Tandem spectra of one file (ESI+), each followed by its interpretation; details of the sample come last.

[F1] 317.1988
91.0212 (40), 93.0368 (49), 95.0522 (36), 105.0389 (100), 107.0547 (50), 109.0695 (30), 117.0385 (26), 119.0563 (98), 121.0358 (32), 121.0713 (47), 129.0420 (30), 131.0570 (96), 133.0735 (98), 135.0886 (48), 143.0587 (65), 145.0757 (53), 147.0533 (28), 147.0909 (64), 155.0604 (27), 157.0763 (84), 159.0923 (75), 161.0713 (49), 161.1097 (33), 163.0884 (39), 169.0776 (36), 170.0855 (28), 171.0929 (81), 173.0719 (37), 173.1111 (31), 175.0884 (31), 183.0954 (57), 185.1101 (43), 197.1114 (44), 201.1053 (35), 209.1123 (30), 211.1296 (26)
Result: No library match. Formula: undetermined. Low-mass fragments fit 157.0763 C10H9N2+, 145.0757 C9H9N2+. Elutes at 3.0 min.

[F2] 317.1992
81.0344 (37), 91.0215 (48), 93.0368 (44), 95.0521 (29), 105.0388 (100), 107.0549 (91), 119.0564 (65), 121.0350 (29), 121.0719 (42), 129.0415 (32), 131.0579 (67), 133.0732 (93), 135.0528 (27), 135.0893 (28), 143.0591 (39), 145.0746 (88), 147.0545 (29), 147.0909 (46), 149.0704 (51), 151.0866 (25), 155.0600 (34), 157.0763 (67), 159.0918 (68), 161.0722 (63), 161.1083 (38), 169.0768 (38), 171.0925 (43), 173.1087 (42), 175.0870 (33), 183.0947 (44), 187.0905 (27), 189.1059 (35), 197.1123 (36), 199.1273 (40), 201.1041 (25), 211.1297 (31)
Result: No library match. Formula: undetermined. Low-mass fragments fit 157.0763 C10H9N2+, 151.0866 C8H11N2O+. Elutes at 3.0 min.

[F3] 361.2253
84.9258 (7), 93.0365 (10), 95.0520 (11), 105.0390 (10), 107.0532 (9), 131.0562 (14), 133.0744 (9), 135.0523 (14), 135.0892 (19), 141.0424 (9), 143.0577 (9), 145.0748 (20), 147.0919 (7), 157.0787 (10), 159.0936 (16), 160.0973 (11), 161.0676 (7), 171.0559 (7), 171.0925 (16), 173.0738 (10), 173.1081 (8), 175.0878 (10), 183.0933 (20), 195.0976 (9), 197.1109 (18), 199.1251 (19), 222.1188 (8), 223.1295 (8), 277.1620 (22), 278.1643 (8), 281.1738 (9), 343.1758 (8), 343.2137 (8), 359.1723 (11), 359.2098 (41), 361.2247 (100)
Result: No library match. Formula: undetermined. Precursor loses H2O to 343.2137. Low-mass fragments fit 160.0973 C7H14NO3+. Elutes at 3.0 min.

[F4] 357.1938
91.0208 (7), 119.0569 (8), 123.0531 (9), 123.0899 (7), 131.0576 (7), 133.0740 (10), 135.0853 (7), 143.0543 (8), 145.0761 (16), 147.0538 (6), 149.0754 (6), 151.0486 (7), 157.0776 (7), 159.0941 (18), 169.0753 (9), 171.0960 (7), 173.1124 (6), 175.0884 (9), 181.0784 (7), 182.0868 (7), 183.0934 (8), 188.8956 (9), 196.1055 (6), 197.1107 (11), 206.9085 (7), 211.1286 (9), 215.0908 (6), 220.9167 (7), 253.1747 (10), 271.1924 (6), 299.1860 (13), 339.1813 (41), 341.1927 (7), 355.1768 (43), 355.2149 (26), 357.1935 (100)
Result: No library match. Formula: undetermined. Precursor loses C3H2O3 to 271.1924. Low-mass fragments fit 145.0761 C9H9N2+. Elutes at 3.0 min.

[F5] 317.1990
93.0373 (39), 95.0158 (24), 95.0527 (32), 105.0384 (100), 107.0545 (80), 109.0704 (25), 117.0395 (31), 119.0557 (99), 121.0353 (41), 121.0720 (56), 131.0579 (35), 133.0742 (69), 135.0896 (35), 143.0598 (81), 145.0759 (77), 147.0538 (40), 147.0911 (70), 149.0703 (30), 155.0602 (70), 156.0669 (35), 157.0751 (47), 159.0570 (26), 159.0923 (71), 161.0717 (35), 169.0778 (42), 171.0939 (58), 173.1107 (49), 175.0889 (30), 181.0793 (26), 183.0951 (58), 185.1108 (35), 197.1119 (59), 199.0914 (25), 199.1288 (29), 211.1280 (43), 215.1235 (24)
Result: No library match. Formula: undetermined. Low-mass fragments fit 145.0759 C9H9N2+, 143.0598 C9H7N2+. Elutes at 3.0 min.

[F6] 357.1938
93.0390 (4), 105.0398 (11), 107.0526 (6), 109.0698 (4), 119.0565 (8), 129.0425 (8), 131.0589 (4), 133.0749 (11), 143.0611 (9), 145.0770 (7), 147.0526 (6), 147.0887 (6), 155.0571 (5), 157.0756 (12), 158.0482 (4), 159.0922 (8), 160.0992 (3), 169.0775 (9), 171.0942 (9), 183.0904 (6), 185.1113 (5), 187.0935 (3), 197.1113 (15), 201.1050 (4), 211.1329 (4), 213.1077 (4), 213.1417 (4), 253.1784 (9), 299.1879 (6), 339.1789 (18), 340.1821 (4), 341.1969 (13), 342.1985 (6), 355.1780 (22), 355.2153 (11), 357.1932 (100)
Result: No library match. Formula: undetermined. Low-mass fragments fit 157.0756 C10H9N2+. Elutes at 3.0 min.

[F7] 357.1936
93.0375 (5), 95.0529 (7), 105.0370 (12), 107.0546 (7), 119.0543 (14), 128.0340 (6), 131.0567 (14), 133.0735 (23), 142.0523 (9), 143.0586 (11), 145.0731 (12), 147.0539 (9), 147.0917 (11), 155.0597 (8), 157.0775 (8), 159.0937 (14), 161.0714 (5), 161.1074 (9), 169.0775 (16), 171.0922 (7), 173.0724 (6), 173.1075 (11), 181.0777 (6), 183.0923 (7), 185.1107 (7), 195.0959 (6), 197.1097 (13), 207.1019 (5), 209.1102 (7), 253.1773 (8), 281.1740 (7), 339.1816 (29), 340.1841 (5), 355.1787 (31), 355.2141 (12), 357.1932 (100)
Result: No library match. Formula: undetermined. Precursor loses H2O to 339.1816. Low-mass fragments fit 173.1075 C11H13N2+, 171.0922 C11H11N2+, 161.1074 C10H13N2+, 128.0340 C5H6NO3+. Elutes at 3.1 min.

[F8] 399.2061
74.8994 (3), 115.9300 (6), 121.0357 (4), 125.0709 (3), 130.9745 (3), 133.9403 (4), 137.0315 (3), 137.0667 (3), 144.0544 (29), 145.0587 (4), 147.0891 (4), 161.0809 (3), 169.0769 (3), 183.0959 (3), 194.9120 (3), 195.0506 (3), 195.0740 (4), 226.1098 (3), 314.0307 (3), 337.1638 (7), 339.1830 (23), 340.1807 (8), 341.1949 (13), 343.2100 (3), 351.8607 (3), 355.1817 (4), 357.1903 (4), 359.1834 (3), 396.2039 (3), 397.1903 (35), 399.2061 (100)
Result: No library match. Formula: undetermined. Low-mass fragments fit 161.0809 C7H13O4+, 125.0709 C6H9N2O+. Elutes at 3.1 min.

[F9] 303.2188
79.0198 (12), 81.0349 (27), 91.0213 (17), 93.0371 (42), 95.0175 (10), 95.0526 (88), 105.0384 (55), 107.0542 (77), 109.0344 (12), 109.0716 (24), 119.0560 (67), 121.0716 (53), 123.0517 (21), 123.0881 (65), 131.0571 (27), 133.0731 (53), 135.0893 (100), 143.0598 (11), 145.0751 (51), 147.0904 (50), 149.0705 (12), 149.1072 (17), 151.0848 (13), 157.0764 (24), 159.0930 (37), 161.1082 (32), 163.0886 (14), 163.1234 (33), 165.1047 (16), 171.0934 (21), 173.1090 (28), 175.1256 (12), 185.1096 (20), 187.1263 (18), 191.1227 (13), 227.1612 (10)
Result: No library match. Formula: undetermined. Low-mass fragments fit 163.1234 C10H15N2+, 157.0764 C10H9N2+, 149.1072 C9H13N2+, 143.0598 C9H7N2+. Elutes at 3.1 min.

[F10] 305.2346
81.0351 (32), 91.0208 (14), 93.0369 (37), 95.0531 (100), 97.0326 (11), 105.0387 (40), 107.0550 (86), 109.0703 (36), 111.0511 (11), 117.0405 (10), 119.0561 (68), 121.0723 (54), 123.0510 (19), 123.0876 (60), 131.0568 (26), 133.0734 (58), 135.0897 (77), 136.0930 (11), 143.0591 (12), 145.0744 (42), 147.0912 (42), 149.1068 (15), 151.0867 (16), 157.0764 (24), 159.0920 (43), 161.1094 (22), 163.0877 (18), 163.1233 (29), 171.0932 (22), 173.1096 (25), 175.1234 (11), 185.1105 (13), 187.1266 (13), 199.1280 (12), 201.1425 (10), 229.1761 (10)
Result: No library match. Formula: undetermined. Low-mass fragments fit 163.1233 C10H15N2+, 151.0867 C8H11N2O+, 149.1068 C9H13N2+. Elutes at 3.2 min.

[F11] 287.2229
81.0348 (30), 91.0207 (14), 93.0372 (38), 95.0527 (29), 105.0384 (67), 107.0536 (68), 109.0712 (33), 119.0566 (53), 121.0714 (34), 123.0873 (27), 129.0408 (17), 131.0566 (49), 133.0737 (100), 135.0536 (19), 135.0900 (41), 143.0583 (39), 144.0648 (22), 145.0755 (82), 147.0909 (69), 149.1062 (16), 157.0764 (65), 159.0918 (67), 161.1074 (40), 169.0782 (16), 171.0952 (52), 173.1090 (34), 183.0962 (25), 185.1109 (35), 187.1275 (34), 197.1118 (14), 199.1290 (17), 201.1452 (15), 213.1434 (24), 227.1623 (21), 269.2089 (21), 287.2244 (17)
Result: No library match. Formula: undetermined. Low-mass fragments fit 161.1074 C10H13N2+, 157.0764 C10H9N2+, 145.0755 C9H9N2+. Elutes at 3.2 min.

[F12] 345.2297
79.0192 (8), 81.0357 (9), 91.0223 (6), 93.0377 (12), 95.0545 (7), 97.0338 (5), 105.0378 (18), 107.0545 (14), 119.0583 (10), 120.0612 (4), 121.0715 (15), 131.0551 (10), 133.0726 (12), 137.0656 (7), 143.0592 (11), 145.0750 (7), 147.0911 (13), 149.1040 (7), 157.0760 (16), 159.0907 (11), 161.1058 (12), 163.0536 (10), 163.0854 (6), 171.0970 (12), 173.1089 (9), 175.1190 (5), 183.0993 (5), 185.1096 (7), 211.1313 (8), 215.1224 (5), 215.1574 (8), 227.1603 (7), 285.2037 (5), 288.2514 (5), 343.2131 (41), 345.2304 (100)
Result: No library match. Formula: undetermined. Low-mass fragments fit 157.0760 C10H9N2+. Elutes at 3.2 min.

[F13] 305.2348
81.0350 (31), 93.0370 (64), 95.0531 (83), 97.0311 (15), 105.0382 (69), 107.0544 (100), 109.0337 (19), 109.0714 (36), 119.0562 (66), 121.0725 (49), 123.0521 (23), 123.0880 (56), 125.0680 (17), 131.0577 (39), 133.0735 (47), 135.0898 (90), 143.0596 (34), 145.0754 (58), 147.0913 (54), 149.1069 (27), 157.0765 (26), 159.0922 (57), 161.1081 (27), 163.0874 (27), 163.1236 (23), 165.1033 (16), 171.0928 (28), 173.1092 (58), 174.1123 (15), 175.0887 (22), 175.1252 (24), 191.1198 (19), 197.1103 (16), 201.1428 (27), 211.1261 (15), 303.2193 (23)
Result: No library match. Formula: undetermined. Low-mass fragments fit 163.1236 C10H15N2+, 149.1069 C9H13N2+, 145.0754 C9H9N2+. Elutes at 3.2 min.

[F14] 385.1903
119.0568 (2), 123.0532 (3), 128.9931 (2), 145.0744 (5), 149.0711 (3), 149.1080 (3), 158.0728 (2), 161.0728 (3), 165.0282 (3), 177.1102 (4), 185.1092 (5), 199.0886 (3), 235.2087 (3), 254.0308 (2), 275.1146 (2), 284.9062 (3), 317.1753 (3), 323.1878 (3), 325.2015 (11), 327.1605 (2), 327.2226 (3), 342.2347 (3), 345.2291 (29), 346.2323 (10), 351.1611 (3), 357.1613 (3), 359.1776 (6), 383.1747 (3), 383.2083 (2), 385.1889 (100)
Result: Ion formula probably C25H25N2O2+. This scan alone may not settle the call. Elutes at 3.2 min.

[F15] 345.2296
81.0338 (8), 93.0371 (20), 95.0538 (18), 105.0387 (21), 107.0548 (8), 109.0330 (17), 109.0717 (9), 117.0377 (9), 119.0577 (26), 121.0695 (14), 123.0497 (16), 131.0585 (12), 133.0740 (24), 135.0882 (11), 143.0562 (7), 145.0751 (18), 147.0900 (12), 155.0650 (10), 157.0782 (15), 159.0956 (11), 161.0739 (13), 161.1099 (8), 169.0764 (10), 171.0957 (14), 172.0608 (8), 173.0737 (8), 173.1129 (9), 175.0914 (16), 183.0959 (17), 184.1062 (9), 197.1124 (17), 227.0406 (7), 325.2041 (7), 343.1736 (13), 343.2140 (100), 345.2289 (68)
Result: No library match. Formula: undetermined. Low-mass fragments fit 169.0764 C11H9N2+, 81.0338 C5H5O+. Elutes at 3.2 min.

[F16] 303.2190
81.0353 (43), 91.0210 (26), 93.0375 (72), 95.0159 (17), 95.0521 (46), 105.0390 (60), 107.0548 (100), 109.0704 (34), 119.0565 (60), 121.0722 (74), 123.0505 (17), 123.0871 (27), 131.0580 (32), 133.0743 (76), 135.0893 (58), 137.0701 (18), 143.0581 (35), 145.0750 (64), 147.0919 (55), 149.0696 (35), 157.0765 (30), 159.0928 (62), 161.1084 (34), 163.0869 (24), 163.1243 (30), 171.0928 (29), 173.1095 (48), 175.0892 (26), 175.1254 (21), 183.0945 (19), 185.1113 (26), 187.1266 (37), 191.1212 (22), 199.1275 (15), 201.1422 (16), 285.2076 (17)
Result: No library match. Formula: undetermined. Precursor loses H2O to 285.2076. Low-mass fragments fit 157.0765 C10H9N2+. Elutes at 3.2 min.

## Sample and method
Sample origin: Sarcophyton glaucum
MS platform: maXis
Preparation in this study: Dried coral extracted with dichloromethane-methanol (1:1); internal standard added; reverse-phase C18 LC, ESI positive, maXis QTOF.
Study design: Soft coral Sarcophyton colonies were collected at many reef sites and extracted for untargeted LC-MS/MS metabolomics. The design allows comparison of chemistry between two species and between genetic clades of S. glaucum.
Sample: method: C18 reverse phase, ESI positive, maXis; extract: dichloromethane-methanol (1:1); latitude and longitude as deposited: 7.27 N, 134.53 E; genotype: clade F; material: soft coral tissue, dried
Title: Sarcophyton coral samples from Palau
Accession: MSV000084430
